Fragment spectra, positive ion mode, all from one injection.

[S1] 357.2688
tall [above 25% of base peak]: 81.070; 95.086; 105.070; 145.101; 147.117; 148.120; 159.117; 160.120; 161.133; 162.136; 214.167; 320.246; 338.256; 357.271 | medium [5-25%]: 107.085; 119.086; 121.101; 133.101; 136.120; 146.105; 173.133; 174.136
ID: By mass alone: 147.117 C11H15+, 145.101 C11H13+, 133.101 C10H13+, 121.101 C9H13+, 119.086 C9H11+, 107.085 C8H11+, 105.070 C8H9+, 95.086 C7H11+, 81.070 C6H9+. No formula scored well. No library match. Eluted at 4.6 min.

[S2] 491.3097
tall [above 25% of base peak]: 84.081 [C5H10N+]; 128.071 [C6H10NO2+]; 130.086 [C6H12NO2+]; 166.159 [C11H20N+]; 183.186 [C11H23N2+]; 255.170 [C13H23N2O3+]; 473.301 [C27H41N2O5+ (loss of H2O)] | medium [5-25%]: 100.112 [C6H14N+]; 128.107 [C7H14NO+]; 133.102 [C10H13+]; 171.118 [C13H15+]; 184.098 [C9H14NO3+]; 199.112 [C14H15O+]; 201.127 [C14H17O+]; 213.163 [C16H21+]; 246.145; 282.013; 327.195 [C21H27O3+]; 366.263 [C21H36NO4+]; 455.292 [C27H39N2O4+ (loss of 2 H2O)]; 460.021; 474.306
ID: Tentative composition C27H43N2O6+. Eluted at 4.6 min.

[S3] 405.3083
tall [above 25% of base peak]: 405.310 [C22H42N2NaO3+ precursor] | medium [5-25%]: 81.070 [C6H9+]; 93.070 [C7H9+]; 95.085 [C7H11+]; 107.085 [C8H11+]; 133.102 [C10H13+]; 135.117 [C10H15+]; 159.118 [C12H15+]; 234.222 [C16H28N+]; 253.991; 351.233; 369.241; 387.253 | short [below 5%]: 157.101 [C12H13+]; 213.752
ID: C22H42N2NaO3+; most likely C22H42N2O3 as [M+Na]+. No structure assigned. Another ion of the same compound would help confirm this. Eluted at 4.6 min.

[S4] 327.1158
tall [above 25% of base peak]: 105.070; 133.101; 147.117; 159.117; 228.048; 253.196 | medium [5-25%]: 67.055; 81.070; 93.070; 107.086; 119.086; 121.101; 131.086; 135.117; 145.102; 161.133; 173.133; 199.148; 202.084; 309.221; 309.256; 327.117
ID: By mass alone: 173.133 C13H17+, 161.133 C12H17+, 159.117 C12H15+, 147.117 C11H15+, 145.102 C11H13+, 135.117 C10H15+, 133.101 C10H13+, 131.086 C10H11+, 121.101 C9H13+, 119.086 C9H11+, 107.086 C8H11+, 105.070 C8H9+, 93.070 C7H9+, 81.070 C6H9+, 67.055 C5H7+. No formula scored well. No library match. Eluted at 4.7 min.

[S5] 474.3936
tall [above 25% of base peak]: 78.037; 97.065 [C6H9O+]; 103.021; 119.086 [C9H11+]; 120.048; 133.101 [C10H13+]; 147.117 [C11H15+]; 159.117 [C12H15+]; 160.079; 161.133 [C12H17+]; 173.132 [C13H17+]; 175.148 [C13H19+]; 319.241; 337.253; 414.283; 432.291; 456.294; 474.392 [C30H52NO3+ precursor] | medium [5-25%]: 81.070 [C6H9+]; 95.086 [C7H11+]; 121.101 [C9H13+]; 145.101 [C11H13+]
ID: Tentative composition C30H52NO3+. Eluted at 4.8 min.

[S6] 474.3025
tall [above 25% of base peak]: 81.070 [C6H9+]; 95.086 [C7H11+]; 97.065 [C6H9O+]; 105.070 [C8H9+]; 107.086 [C8H11+]; 119.086 [C9H11+]; 120.048 [C4H10NOS+]; 121.102 [C9H13+]; 133.101 [C10H13+]; 135.117 [C10H15+]; 145.102 [C11H13+]; 147.117 [C11H15+]; 159.117 [C12H15+]; 161.133 [C12H17+]; 173.133 [C13H17+]; 175.148 [C13H19+]; 199.148 [C15H19+]; 213.164 [C16H21+]; 337.252 [C24H33O+]; 397.273 [C26H37O3+ (loss of C2H7NS)]; 455.316 | medium [5-25%]: 157.101 [C12H13+]
ID: Tentative composition C28H44NO3S+. Eluted at 4.8 min.

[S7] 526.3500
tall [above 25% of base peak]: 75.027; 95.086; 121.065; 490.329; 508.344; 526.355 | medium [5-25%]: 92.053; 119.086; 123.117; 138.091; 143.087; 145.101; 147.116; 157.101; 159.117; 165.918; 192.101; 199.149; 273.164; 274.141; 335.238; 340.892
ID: Losses from the precursor: 2 H2O to 490.329. By mass alone: 159.117 C12H15+, 157.101 C12H13+, 145.101 C11H13+, 123.117 C9H15+, 121.065 C8H9O+, 119.086 C9H11+, 95.086 C7H11+. No formula scored well. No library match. Eluted at 4.8 min.

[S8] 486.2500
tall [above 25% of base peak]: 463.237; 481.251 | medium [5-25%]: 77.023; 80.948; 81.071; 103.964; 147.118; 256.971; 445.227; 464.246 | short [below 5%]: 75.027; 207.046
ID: By mass alone: 81.071 C6H9+, 77.023 C2H5O3+. No formula scored well. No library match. Eluted at 4.9 min.

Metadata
Source: Rattus norvegicus
Mass spectrometer: Q Exactive
Study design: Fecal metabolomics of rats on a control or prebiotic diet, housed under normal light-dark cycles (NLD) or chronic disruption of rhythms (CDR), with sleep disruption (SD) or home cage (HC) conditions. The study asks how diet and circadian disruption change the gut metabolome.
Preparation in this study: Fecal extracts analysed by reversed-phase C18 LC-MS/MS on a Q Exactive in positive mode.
Sample: treatment: control diet; material: feces
Title: ONR Primary - Rat - fecal
